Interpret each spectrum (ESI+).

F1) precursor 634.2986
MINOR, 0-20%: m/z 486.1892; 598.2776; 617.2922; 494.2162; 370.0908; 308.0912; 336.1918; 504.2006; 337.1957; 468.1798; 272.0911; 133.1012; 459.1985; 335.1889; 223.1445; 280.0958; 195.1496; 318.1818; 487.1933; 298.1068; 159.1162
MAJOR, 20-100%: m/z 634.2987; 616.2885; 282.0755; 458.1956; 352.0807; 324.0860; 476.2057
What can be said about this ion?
Mass differences fit H2O to 616.2885, 2 H2O to 598.2776. Low-mass fragments fit 159.1162 C12H15+, 133.1012 C10H13+. tR 6.4 min.

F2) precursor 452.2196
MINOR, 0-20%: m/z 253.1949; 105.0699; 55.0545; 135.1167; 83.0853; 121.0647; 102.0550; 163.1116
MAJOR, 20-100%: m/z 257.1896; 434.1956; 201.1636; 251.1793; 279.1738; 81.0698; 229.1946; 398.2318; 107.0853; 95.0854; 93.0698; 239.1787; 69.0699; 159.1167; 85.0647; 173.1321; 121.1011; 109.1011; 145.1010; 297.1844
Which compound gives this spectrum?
Ion formula probably C24H35ClNO5+. This ion alone may not settle the call. tR 6.7 min.

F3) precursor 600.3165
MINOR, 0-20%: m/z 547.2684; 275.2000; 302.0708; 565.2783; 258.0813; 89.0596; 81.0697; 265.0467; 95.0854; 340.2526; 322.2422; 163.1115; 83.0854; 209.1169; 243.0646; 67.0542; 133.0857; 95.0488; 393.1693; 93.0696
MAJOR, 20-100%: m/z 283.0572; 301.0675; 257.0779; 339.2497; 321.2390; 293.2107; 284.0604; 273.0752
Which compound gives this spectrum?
Low-mass fragments fit 163.1115 C11H15O+, 133.0857 C6H13O3+, 95.0854 C7H11+, 95.0488 C6H7O+, 89.0596 C4H9O2+, 83.0854 C6H11+, 81.0697 C6H9+, 67.0542 C5H7+. tR 7.3 min.

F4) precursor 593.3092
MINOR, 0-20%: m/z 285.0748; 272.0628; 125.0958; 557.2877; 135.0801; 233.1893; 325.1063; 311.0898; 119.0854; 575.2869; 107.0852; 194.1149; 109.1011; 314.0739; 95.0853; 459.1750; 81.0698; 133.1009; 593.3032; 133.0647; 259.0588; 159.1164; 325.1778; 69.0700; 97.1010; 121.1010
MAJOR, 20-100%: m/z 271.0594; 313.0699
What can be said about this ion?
Likely formula C35H44O8 ([M+H]+, ion C35H45O8+). Class: Prenol lipids. tR 7.4 min.

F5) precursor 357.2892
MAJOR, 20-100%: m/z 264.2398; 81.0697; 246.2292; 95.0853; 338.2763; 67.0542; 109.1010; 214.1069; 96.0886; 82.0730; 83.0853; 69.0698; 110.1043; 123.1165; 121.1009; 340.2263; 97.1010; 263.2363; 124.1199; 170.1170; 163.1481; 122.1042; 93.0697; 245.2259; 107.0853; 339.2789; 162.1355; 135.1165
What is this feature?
Low-mass fragments fit 123.1165 C9H15+, 109.1010 C8H13+, 97.1010 C7H13+, 95.0853 C7H11+, 83.0853 C6H11+, 81.0697 C6H9+, 69.0698 C5H9+, 67.0542 C5H7+. tR 7.5 min.

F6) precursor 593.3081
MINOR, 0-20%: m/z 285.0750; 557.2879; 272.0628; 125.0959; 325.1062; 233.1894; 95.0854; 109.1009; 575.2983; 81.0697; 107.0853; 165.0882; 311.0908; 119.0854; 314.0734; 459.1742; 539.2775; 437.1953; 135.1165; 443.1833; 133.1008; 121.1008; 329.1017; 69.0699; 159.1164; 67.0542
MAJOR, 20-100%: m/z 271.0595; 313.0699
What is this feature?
Fragments: 313.0699 C17H13O6+, 285.0750 C16H13O5+, 271.0595 C15H11O5+. Likely formula C35H44O8 ([M+H]+, ion C35H45O8+). Class: Prenol lipids. tR 8.1 min.

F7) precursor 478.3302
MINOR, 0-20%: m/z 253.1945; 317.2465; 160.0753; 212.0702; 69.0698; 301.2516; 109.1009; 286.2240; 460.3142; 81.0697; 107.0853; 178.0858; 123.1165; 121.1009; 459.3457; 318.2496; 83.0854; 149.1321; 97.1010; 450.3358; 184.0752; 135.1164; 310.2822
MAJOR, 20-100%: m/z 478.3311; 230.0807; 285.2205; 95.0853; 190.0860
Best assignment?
Mass differences fit CO to 450.3358. Low-mass fragments fit 149.1321 C11H17+, 123.1165 C9H15+, 109.1009 C8H13+, 107.0853 C8H11+, 95.0853 C7H11+, 83.0854 C6H11+, 81.0697 C6H9+, 69.0698 C5H9+. Candidate ion formulas, none certain: C31H44NO3+, score 0.77. tR 8.6 min.

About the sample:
Sample origin: Alternaria
Mass spectrometer: Q Exactive
Preparation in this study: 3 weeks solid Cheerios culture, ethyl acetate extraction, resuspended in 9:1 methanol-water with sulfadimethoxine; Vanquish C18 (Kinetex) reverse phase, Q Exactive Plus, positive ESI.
Sample: extract: ethyl acetate; time: 3 weeks; method: C18 reverse phase, positive ESI, Q Exactive; material: fungal culture extract
Dataset: Chemical and Genetic Fungal Diversity
Repository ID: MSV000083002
